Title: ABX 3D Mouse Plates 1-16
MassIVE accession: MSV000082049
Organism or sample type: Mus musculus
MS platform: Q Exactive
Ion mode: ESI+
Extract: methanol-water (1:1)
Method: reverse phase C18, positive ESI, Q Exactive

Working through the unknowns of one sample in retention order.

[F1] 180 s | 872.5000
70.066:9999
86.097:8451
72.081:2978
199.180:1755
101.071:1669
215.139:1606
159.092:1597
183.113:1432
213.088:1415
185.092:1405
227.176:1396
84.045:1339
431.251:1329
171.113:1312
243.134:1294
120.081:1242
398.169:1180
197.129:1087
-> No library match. No formula scored well. Fragments with one fitting formula: 171.113 C8H15N2O2+, 159.092 C10H11N2+, 120.081 C8H10N+, 101.071 C4H9N2O+, 86.097 C5H12N+, 84.045 C4H6NO+, 72.081 C4H10N+, 70.066 C4H8N+. Commonly read as 159.092 (tryptophan immonium), 86.097 (leucine or isoleucine immonium), 70.066 (proline immonium), though other structures fit.

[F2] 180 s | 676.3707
86.097:9999 (C5H12N+)
70.066:9306 (C4H8N+)
72.081:5209 (C4H10N+)
110.071:2524 (C5H8N3+)
120.081:2468 (C8H10N+)
201.124:2270 (C9H17N2O3+)
159.113:1795 (C7H15N2O2+)
84.045:1787 (C4H6NO+)
181.097:1672 (C9H13N2O2+)
187.108:1499 (C8H15N2O3+)
245.077:1417 (C9H13N2O6+)
129.103:1402
136.076:1128 (C8H10NO+)
101.071:1103 (C4H9N2O+)
229.118:1063 (C10H17N2O4+)
199.108:1022 (C9H15N2O3+)
171.113:1019 (C8H15N2O2+)
84.081:1004 (C5H10N+)
-> Likely formula C32H49N7O9 ([M+H]+, ion C32H50N7O9+). (p = 0.82)

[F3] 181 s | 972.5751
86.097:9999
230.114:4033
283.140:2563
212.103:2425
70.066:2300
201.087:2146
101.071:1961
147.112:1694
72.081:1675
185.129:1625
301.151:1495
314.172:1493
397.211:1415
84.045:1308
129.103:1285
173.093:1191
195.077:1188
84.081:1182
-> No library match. No formula scored well. Fragments with one fitting formula: 147.112 C6H15N2O2+, 101.071 C4H9N2O+, 86.097 C5H12N+, 84.081 C5H10N+, 84.045 C4H6NO+, 72.081 C4H10N+, 70.066 C4H8N+. Commonly read as 86.097 (leucine or isoleucine immonium), 70.066 (proline immonium), though other structures fit.

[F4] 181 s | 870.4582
70.066:9999 (C4H8N+)
398.168:4580
213.087:4545 (C9H13N2O4+)
287.135:3247
270.108:2851 (C11H16N3O5+)
86.097:1897 (C5H12N+)
185.092:1715 (C8H13N2O3+)
186.087:1636 (C7H12N3O3+)
269.125:1496 (C11H17N4O4+)
628.331:1492
215.140:1352 (C10H19N2O3+)
380.157:1114
72.081:1066 (C4H10N+)
497.237:1020
101.071:883 (C4H9N2O+)
183.113:725 (C9H15N2O2+)
301.114:721
197.128:682 (C10H17N2O2+)
-> Likely formula C38H63N9O14 ([M+H]+, ion C38H64N9O14+). Likely class: Polypeptides. (p = 0.75)

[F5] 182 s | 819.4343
86.097:9999 (C5H12N+)
70.066:9735 (C4H8N+)
173.129:6669 (C8H17N2O2+)
819.435:4814 (C35H60N10NaO11+ precursor)
72.081:4438 (C4H10N+)
201.124:4082 (C9H17N2O3+)
645.374:2636
120.081:2494 (C8H10N+)
136.076:2217 (C8H10NO+)
110.071:1910 (C5H8N3+)
101.071:1782 (C4H9N2O+)
489.281:1778
515.258:1703
463.266:1644
578.291:1639
532.284:1494
84.045:1446 (C4H6NO+)
155.082:1252 (C7H11N2O2+)
-> Likely formula C35H60N10O11 ([M+Na]+, ion C35H60N10NaO11+). This ion alone may not settle the call. (p = 0.72)

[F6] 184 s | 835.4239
173.129:9999 (C8H17N2O2+)
201.124:6381 (C9H17N2O3+)
173.092:4990 (C7H13N2O3+)
145.097:4209 (C6H13N2O2+)
284.160:3881 (C13H22N3O4+)
72.081:3784 (C4H10N+)
104.053:3608 (C4H10NS+)
355.198:3086
247.075:2411
74.060:2406 (C3H8NO+)
419.160:2357
302.171:1971 (C13H24N3O5+)
187.108:1809 (C8H15N2O3+)
318.113:1798
373.208:1426
127.087:1256 (C6H11N2O+)
70.065:1229 (C4H8N+)
101.071:1203 (C4H9N2O+)
-> Tentative composition C35H63N8O13S+. (p = 0.57).
Ranked candidates for C35H62N8O13S [M+H]+: CSCCC(NC(=O)C(C)NC(=O)C(NC(=O)C(NC(=O)C(N)C(C)O)C(C)C)C(C)O)C(=O)NC(CC(=O)O)C(=O)NC(C(=O)NC(C(=O)O)C(C)C)C(C)C (in silico) 0.13 | something else 0.87

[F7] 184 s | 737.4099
86.097:9999 (C5H12N+)
185.165:5966 (C10H21N2O+)
213.160:5239 (C11H21N2O2+)
72.081:4802 (C4H10N+)
70.066:3801 (C4H8N+)
136.076:3542 (C8H10NO+)
342.203:2376 (C16H28N3O5+)
120.081:2256 (C8H10N+)
249.160:1672 (C14H21N2O2+)
265.118:1637 (C13H17N2O4+)
243.134:1600 (C11H19N2O4+)
110.071:1311 (C5H8N3+)
277.155:1291 (C15H21N2O3+)
215.140:1241 (C10H19N2O3+)
293.113:1174 (C14H17N2O5+)
406.199:1153 (C20H28N3O6+)
84.045:958 (C4H6NO+)
505.267:936
-> Likely formula C35H56N6O11 ([M+H]+, ion C35H57N6O11+). (p = 0.82)

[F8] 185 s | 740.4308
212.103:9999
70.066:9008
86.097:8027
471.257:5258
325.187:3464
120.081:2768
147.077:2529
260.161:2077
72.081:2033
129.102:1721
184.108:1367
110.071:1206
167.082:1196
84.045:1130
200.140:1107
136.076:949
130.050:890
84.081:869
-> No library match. No formula scored well. Fragments with one fitting formula: 167.082 C8H11N2O2+, 147.077 C5H11N2O3+, 136.076 C8H10NO+, 130.050 C5H8NO3+, 120.081 C8H10N+, 110.071 C5H8N3+, 86.097 C5H12N+, 84.081 C5H10N+, 84.045 C4H6NO+, 72.081 C4H10N+, 70.066 C4H8N+. Commonly read as 120.081 (phenylalanine immonium), 86.097 (leucine or isoleucine immonium), 70.066 (proline immonium), though other structures fit.

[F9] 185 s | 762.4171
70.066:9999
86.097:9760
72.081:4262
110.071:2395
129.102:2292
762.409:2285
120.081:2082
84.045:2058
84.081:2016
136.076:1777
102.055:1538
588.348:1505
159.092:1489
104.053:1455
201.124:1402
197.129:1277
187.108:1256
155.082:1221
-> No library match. No formula scored well. Fragments with one fitting formula: 159.092 C10H11N2+, 155.082 C7H11N2O2+, 120.081 C8H10N+, 110.071 C5H8N3+, 102.055 C4H8NO2+, 86.097 C5H12N+, 84.081 C5H10N+, 84.045 C4H6NO+, 72.081 C4H10N+, 70.066 C4H8N+. Commonly read as 120.081 (phenylalanine immonium), 110.071 (histidine immonium), 86.097 (leucine or isoleucine immonium), though other structures fit.

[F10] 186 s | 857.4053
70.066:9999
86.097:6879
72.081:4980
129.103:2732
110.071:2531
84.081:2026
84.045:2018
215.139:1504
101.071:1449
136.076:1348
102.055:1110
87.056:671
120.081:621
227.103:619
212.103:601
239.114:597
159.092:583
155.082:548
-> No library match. No formula scored well. Fragments with one fitting formula: 159.092 C10H11N2+, 155.082 C7H11N2O2+, 120.081 C8H10N+, 110.071 C5H8N3+, 102.055 C4H8NO2+, 101.071 C4H9N2O+, 87.056 C3H7N2O+, 86.097 C5H12N+, 84.081 C5H10N+, 84.045 C4H6NO+, 72.081 C4H10N+, 70.066 C4H8N+. Commonly read as 110.071 (histidine immonium), 86.097 (leucine or isoleucine immonium), 84.081 (lysine or pipecolate immonium), though other structures fit.

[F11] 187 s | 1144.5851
129.102:9999
230.077:6899 (C8H12N3O5+)
86.097:6210 (C5H12N+)
84.081:5180 (C5H10N+)
226.119:4758 (C10H16N3O3+)
359.120:4118
102.055:3986 (C4H8NO2+)
209.092:2350 (C10H13N2O3+)
243.147:2149
213.050:2101 (C6H7N5O4+•)
259.092:2082 (C10H15N2O6+)
70.066:1982 (C4H8N+)
241.083:1688
84.045:1676 (C4H6NO+)
184.072:1675 (C7H10N3O3+)
87.056:1604 (C3H7N2O+)
202.083:1564 (C7H12N3O4+)
245.077:1538 (C9H13N2O6+)
-> Likely formula C48H81N13O19 ([M+H]+, ion C48H82N13O19+). (p = 0.70)

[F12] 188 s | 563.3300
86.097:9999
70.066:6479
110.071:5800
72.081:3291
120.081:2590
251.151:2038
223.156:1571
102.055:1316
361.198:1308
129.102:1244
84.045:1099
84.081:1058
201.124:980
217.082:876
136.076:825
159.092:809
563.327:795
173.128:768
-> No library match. No formula scored well. Fragments with one fitting formula: 159.092 C10H11N2+, 136.076 C8H10NO+, 120.081 C8H10N+, 110.071 C5H8N3+, 102.055 C4H8NO2+, 86.097 C5H12N+, 84.081 C5H10N+, 84.045 C4H6NO+, 72.081 C4H10N+, 70.066 C4H8N+. Commonly read as 120.081 (phenylalanine immonium), 110.071 (histidine immonium), 86.097 (leucine or isoleucine immonium), though other structures fit.

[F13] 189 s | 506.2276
70.066:9999 (C4H8N+)
86.097:8197 (C5H12N+)
120.081:3008 (C8H10N+)
72.081:2578 (C4H10N+)
141.102:2279 (C7H13N2O+)
110.071:1955 (C5H8N3+)
169.097:1560 (C8H13N2O2+)
129.102:1496
84.045:1369 (C4H6NO+)
84.081:1327 (C5H10N+)
104.053:1099 (C4H10NS+)
102.055:801 (C4H8NO2+)
74.060:781 (C3H8NO+)
150.058:781 (C5H12NO2S+)
101.071:704 (C4H9N2O+)
136.076:693 (C8H10NO+)
185.092:649 (C8H13N2O3+)
116.071:626 (C5H10NO2+)
-> Tentative composition C20H36N5O8S+. (p = 0.53).
Ranked candidates for C20H35N5O8S [M+H]+: CSCCC(NC(=O)C(NC(=O)C(CO)NC(=O)C1CCCN1C(=O)C(C)N)C(C)O)C(=O)O (in silico) 0.10 | something else 0.90

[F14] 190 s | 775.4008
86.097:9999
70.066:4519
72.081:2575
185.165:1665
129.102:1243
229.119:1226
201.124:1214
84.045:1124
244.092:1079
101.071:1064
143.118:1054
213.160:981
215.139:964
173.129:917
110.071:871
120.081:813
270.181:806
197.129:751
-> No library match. No formula scored well. Fragments with one fitting formula: 173.129 C8H17N2O2+, 143.118 C7H15N2O+, 120.081 C8H10N+, 110.071 C5H8N3+, 101.071 C4H9N2O+, 86.097 C5H12N+, 84.045 C4H6NO+, 72.081 C4H10N+, 70.066 C4H8N+. Commonly read as 86.097 (leucine or isoleucine immonium), 70.066 (proline immonium), though other structures fit.

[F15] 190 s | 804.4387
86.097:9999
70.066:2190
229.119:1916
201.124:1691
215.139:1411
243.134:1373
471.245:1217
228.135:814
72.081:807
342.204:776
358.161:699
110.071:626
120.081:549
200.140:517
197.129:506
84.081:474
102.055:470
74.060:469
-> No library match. No formula scored well. Fragments with one fitting formula: 120.081 C8H10N+, 110.071 C5H8N3+, 86.097 C5H12N+, 72.081 C4H10N+, 70.066 C4H8N+. Commonly read as 86.097 (leucine or isoleucine immonium), 70.066 (proline immonium), though other structures fit.

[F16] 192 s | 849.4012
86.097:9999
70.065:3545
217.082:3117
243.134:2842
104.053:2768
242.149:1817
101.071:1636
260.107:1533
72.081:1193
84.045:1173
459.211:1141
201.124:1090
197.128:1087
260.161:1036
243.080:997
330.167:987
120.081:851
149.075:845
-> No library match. No formula scored well. Fragments with one fitting formula: 120.081 C8H10N+, 101.071 C4H9N2O+, 86.097 C5H12N+, 84.045 C4H6NO+, 72.081 C4H10N+, 70.065 C4H8N+. Commonly read as 86.097 (leucine or isoleucine immonium), 70.065 (proline immonium), though other structures fit.

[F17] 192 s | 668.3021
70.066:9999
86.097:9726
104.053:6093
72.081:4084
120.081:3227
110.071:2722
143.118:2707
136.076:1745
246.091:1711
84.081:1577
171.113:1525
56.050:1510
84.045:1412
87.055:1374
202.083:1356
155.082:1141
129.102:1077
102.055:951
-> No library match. No formula scored well. Fragments with one fitting formula: 171.113 C8H15N2O2+, 155.082 C7H11N2O2+, 143.118 C7H15N2O+, 136.076 C8H10NO+, 120.081 C8H10N+, 110.071 C5H8N3+, 102.055 C4H8NO2+, 87.055 C3H7N2O+, 86.097 C5H12N+, 84.081 C5H10N+, 84.045 C4H6NO+, 72.081 C4H10N+, 70.066 C4H8N+, 56.050 C3H6N+. Commonly read as 136.076 (tyrosine immonium), 120.081 (phenylalanine immonium), 110.071 (histidine immonium), though other structures fit.

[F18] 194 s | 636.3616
86.097:9999 (C5H12N+)
185.165:8002 (C10H21N2O+)
213.160:6249 (C11H21N2O2+)
136.076:5541 (C8H10NO+)
72.081:5463 (C4H10N+)
132.102:3098 (C6H14NO2+)
342.203:2276 (C16H28N3O5+)
265.118:1924 (C13H17N2O4+)
70.065:1855 (C4H8N+)
247.108:1755 (C13H15N2O3+)
295.165:1706 (C15H23N2O4+)
120.081:1506 (C8H10N+)
102.055:1213 (C4H8NO2+)
243.134:1183 (C11H19N2O4+)
84.045:857 (C4H6NO+)
129.102:818
293.113:784 (C14H17N2O5+)
215.139:659 (C10H19N2O3+)
-> Likely formula C31H49N5O9 ([M+H]+, ion C31H50N5O9+). (p = 0.82)

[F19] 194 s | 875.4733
86.097:9999 (C5H12N+)
300.155:4897 (C13H22N3O5+)
201.124:4890 (C9H17N2O3+)
157.134:3877 (C8H17N2O+)
185.129:3369 (C9H17N2O2+)
70.065:2649 (C4H8N+)
229.119:2614 (C10H17N2O4+)
243.134:1839 (C11H19N2O4+)
215.139:1827 (C10H19N2O3+)
542.282:1640
429.199:1348 (C18H29N4O8+)
358.162:1301 (C15H24N3O7+)
385.245:929 (C18H33N4O5+)
102.055:828 (C4H8NO2+)
72.081:814 (C4H10N+)
84.081:703 (C5H10N+)
74.060:690 (C3H8NO+)
197.128:690 (C10H17N2O2+)
-> Tentative composition C50H63N6O8+. This ion alone may not settle the call. (p = 0.55)

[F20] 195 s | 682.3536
70.066:9999 (C4H8N+)
86.097:7978 (C5H12N+)
682.354:6308 (C32H49N7NaO8+ precursor)
72.081:3337 (C4H10N+)
120.081:3125 (C8H10N+)
110.071:2998 (C5H8N3+)
84.045:1754 (C4H6NO+)
229.155:1661 (C11H21N2O3+)
136.076:1659 (C8H10NO+)
129.102:1559
84.081:1402 (C5H10N+)
579.332:1328 (C31H43N6O5+)
102.055:1141 (C4H8NO2+)
183.150:930 (C10H19N2O+)
223.108:888 (C11H15N2O3+)
383.208:888
201.125:882 (C12H18NaO+)
169.134:796 (C9H17N2O+)
-> Likely formula C32H49N7O8 ([M+Na]+, ion C32H49N7NaO8+). This ion alone may not settle the call. (p = 0.85)

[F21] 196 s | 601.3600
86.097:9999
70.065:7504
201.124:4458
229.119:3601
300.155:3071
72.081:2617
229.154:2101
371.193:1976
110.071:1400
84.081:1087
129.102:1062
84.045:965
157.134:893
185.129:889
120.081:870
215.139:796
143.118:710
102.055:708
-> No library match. Candidate ion formulas, none certain: C32H49N4O7+ 0.15. Fragments with one fitting formula: 157.134 C8H17N2O+, 143.118 C7H15N2O+, 120.081 C8H10N+, 110.071 C5H8N3+, 102.055 C4H8NO2+, 86.097 C5H12N+, 84.081 C5H10N+, 84.045 C4H6NO+, 72.081 C4H10N+, 70.065 C4H8N+. Commonly read as 86.097 (leucine or isoleucine immonium), 70.065 (proline immonium), though other structures fit.

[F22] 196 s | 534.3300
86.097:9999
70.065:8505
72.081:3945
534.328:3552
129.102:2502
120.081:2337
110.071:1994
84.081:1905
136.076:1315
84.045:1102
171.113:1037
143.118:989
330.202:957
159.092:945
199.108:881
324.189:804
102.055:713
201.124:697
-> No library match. No formula scored well. Fragments with one fitting formula: 171.113 C8H15N2O2+, 159.092 C10H11N2+, 143.118 C7H15N2O+, 136.076 C8H10NO+, 120.081 C8H10N+, 110.071 C5H8N3+, 102.055 C4H8NO2+, 86.097 C5H12N+, 84.081 C5H10N+, 84.045 C4H6NO+, 72.081 C4H10N+, 70.065 C4H8N+. Commonly read as 120.081 (phenylalanine immonium), 110.071 (histidine immonium), 86.097 (leucine or isoleucine immonium), though other structures fit.

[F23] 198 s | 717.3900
101.071:9999 (C4H9N2O+)
70.065:5717 (C4H8N+)
272.161:5078 (C12H22N3O4+)
299.171:4450
143.118:4113 (C7H15N2O+)
86.097:3808 (C5H12N+)
169.134:3527 (C9H17N2O+)
171.113:2922 (C8H15N2O2+)
84.045:2656 (C4H6NO+)
197.129:2485 (C10H17N2O2+)
120.081:1194 (C8H10N+)
72.081:1163 (C4H10N+)
419.229:1044
167.082:876 (C8H11N2O2+)
446.240:819
185.092:795 (C8H13N2O3+)
175.108:677 (C7H15N2O3+)
280.166:637 (C14H22N3O3+)
-> Likely formula C34H52N8O9 ([M+H]+, ion C34H53N8O9+). (p = 0.74)

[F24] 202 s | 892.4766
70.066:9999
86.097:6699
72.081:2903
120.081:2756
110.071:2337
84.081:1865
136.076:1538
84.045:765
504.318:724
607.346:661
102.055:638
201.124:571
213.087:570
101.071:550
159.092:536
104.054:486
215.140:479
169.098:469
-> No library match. No formula scored well. Fragments with one fitting formula: 159.092 C10H11N2+, 136.076 C8H10NO+, 120.081 C8H10N+, 110.071 C5H8N3+, 102.055 C4H8NO2+, 101.071 C4H9N2O+, 86.097 C5H12N+, 84.081 C5H10N+, 84.045 C4H6NO+, 72.081 C4H10N+, 70.066 C4H8N+. Commonly read as 136.076 (tyrosine immonium), 120.081 (phenylalanine immonium), 110.071 (histidine immonium), though other structures fit.

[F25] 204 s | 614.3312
86.097:9999 (C5H12N+)
70.066:6694 (C4H8N+)
72.081:2971 (C4H10N+)
110.071:1836 (C5H8N3+)
129.102:1639
120.081:1559 (C8H10N+)
84.045:1465 (C4H6NO+)
84.081:1456 (C5H10N+)
101.071:1230 (C4H9N2O+)
226.119:1145 (C10H16N3O3+)
102.055:995 (C4H8NO2+)
136.076:877 (C8H10NO+)
215.140:850 (C10H19N2O3+)
159.092:838 (C10H11N2+)
141.103:756 (C7H13N2O+)
169.098:738 (C8H13N2O2+)
187.108:730 (C8H15N2O3+)
212.104:723 (C9H14N3O3+)
-> Tentative composition C30H44N7O7+. This ion alone may not settle the call. (p = 0.55)
